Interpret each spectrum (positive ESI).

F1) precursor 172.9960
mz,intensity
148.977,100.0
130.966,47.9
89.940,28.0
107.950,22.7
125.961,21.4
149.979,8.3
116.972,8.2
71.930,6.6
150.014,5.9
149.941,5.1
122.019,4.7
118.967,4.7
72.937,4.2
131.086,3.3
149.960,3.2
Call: Likely inorganic or metal-containing ion. (p = 0.80). Elutes at 384 s.

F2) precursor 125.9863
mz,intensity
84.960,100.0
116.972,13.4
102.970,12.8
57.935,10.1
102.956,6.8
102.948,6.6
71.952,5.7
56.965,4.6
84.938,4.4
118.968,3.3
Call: Likely inorganic or metal-containing ion. (p = 0.80). Elutes at 384 s.

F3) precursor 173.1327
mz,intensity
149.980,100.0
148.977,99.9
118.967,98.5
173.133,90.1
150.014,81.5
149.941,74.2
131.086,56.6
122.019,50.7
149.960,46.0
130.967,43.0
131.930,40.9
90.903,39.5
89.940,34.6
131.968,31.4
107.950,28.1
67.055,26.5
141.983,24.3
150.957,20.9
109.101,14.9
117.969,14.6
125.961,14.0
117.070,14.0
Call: The ion is C13H17+. A better scan would help confirm this. Some main peaks are unassigned, so the spectrum may be mixed. Elutes at 385 s.

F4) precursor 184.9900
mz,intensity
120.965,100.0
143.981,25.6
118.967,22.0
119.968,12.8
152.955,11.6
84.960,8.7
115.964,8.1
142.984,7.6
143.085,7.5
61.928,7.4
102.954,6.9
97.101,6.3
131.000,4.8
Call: Likely inorganic or metal-containing ion. (p = 0.80). Elutes at 386 s.

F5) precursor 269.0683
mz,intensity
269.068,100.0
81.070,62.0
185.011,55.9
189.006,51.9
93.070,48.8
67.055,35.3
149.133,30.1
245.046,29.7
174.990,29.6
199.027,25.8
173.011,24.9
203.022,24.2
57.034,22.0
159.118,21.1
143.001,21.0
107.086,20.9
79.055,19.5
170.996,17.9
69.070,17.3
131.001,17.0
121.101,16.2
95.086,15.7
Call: Candidate ion formulas, none certain: C11H14N2O4P+ (score 0.84, explains 81%). Top candidate: [M+H]+ of C11H13N2O4P. Under C11H14N2O4P+: peaks explained: 203.022 C6H8N2O4P+, 199.027 C7H8N2O3P+, 189.006 C5H6N2O4P+, 185.011 C6H6N2O3P+, 174.990 C4H4N2O4P+, 173.011 C5H6N2O3P+, 170.996 C5H4N2O3P+, 121.101 C9H13+, 107.086 C8H11+, 95.086 C7H11+, 93.070 C7H9+, 81.070 C6H9+, 79.055 C6H7+, 69.070 C5H9+, 67.055 C5H7+, 57.034 C3H5O+. Elutes at 386 s.

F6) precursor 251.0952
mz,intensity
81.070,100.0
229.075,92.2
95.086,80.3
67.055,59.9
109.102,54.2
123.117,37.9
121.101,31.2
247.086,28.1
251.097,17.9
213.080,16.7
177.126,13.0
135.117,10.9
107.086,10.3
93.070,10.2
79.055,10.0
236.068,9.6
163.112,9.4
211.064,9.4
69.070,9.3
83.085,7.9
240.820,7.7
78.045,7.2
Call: Fragments with one fitting formula: 163.112 C11H15O+, 135.117 C10H15+, 123.117 C9H15+, 121.101 C9H13+, 109.102 C8H13+, 107.086 C8H11+, 95.086 C7H11+, 93.070 C7H9+, 83.085 C6H11+, 81.070 C6H9+, 79.055 C6H7+, 69.070 C5H9+, 67.055 C5H7+. Elutes at 387 s.

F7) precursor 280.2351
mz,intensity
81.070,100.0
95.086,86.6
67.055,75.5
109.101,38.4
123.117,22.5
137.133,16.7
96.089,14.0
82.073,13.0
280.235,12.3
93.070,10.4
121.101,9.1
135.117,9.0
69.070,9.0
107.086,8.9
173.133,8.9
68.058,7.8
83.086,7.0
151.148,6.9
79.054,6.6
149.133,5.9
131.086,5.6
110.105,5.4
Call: The ion is C18H31O2+. Class: Fatty Acyls. What was isolated is the M+1 isotope of that ion. (p = 0.97). Elutes at 387 s.

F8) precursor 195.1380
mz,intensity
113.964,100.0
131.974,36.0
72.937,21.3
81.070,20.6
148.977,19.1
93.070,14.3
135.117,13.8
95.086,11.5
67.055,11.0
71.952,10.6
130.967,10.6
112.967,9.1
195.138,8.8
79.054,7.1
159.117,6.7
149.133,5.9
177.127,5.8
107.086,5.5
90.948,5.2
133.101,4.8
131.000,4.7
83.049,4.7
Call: Likely formula C12H18O2 ([M+H]+, ion C12H19O2+). Some main peaks are unassigned, so the spectrum may be mixed. Elutes at 388 s.

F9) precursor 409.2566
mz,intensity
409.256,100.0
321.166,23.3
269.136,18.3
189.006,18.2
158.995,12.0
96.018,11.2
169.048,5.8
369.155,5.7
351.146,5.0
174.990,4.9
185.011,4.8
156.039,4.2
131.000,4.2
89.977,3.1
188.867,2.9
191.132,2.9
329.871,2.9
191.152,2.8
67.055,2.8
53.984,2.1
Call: Tentative composition C21H38NaO6+. A better scan would help confirm this. Elutes at 388 s.

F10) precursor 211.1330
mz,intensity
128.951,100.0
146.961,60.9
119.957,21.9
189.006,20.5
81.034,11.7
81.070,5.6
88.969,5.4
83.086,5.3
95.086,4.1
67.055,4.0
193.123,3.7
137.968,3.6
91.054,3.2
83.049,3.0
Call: Likely formula C12H18O3 ([M+H]+, ion C12H19O3+). Some main peaks are unassigned, so the spectrum may be mixed. Elutes at 390 s.

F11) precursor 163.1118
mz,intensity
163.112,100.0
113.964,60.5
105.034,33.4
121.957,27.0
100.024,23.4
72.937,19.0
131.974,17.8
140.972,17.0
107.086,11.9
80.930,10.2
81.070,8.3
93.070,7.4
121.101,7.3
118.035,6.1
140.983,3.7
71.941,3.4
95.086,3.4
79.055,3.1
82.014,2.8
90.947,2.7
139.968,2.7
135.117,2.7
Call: Tentative composition C11H15O+. Some main peaks are unassigned, so the spectrum may be mixed. Elutes at 390 s.

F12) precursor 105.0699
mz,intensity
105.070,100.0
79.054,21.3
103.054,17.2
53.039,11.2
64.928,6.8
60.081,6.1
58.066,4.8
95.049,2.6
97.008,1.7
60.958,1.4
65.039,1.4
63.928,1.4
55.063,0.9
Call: The ion is C8H9+. Elutes at 392 s.

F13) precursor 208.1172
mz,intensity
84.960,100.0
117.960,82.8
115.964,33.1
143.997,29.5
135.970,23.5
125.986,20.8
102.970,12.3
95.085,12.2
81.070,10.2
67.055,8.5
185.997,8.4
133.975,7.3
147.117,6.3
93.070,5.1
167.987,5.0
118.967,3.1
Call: Fragments with one fitting formula: 147.117 C11H15+, 95.085 C7H11+, 93.070 C7H9+, 81.070 C6H9+, 67.055 C5H7+. Elutes at 395 s.

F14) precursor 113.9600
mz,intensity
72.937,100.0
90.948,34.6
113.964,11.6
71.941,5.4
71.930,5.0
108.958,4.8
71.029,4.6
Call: Likely inorganic or metal-containing ion. (p = 0.80). Elutes at 395 s.

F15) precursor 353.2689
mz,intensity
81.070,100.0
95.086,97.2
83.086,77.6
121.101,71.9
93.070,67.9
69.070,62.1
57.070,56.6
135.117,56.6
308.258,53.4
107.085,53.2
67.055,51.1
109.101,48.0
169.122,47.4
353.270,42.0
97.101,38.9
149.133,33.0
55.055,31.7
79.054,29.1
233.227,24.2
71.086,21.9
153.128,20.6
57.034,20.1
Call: Tentatively the lipid MG 18:2;O (C21H38O5, [M+H-H2O]+). (p = 0.51). Elutes at 395 s.
Peaks: 55.055 C4H7+; 57.034 C3H5O+; 57.070 C4H9+; 67.055 C5H7+; 69.070 C5H9+; 71.086 C5H11+; 79.054 C6H7+; 81.070 C6H9+; 83.086 C6H11+; 93.070 C7H9+; 95.086 C7H11+; 97.101 C7H13+; 107.085 C8H11+; 109.101 C8H13+; 121.101 C9H13+; 135.117 C10H15+; 149.133 C11H17+; 153.128 C10H17O+; 169.122 C10H17O2+; 233.227 C17H29+; 353.270 C21H37O4+ (precursor)

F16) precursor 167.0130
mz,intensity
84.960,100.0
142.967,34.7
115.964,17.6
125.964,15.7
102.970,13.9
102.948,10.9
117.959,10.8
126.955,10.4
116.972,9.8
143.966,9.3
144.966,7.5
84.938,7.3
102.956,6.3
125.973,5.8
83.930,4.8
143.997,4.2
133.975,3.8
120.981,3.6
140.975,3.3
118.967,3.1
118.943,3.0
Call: Likely inorganic or metal-containing ion. (p = 0.80). Elutes at 396 s.

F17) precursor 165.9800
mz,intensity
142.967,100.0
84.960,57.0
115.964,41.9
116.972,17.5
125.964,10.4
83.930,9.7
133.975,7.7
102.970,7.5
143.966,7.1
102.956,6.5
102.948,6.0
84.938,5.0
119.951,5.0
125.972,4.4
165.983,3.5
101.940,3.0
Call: Likely inorganic or metal-containing ion. (p = 0.80). Elutes at 397 s.

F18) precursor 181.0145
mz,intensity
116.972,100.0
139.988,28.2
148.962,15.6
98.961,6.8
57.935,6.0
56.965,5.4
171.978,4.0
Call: Likely inorganic or metal-containing ion. (p = 0.80). Elutes at 397 s.

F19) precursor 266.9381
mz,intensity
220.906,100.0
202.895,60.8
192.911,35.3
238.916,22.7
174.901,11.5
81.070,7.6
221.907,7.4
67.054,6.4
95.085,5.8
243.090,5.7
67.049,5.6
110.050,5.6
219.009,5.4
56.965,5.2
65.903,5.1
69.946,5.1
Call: Likely inorganic or metal-containing ion. (p = 0.80). Elutes at 398 s.

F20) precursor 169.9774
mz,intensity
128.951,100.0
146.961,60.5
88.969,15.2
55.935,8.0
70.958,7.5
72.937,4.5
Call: Likely inorganic or metal-containing ion. (p = 0.80). Elutes at 401 s.

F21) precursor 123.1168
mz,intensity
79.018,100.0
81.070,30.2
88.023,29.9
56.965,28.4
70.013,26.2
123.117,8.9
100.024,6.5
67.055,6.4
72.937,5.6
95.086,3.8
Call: Tentative composition C9H15+. Some main peaks are unassigned, so the spectrum may be mixed. Elutes at 402 s.

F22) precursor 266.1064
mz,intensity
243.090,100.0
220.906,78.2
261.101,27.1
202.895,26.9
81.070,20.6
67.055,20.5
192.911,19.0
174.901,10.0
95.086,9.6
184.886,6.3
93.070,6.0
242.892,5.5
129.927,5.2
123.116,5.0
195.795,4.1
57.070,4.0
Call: Fragments with one fitting formula: 123.116 C9H15+, 95.086 C7H11+, 93.070 C7H9+, 81.070 C6H9+, 67.055 C5H7+. Elutes at 402 s.

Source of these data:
Sample origin: Mus musculus
Instrument: Q Exactive
Sample: sex: female; method: C18 reverse phase, positive ESI, Q Exactive; extract: methanol-water (1:1)
Data set: ABX 3D Mouse Plates 17-21
MassIVE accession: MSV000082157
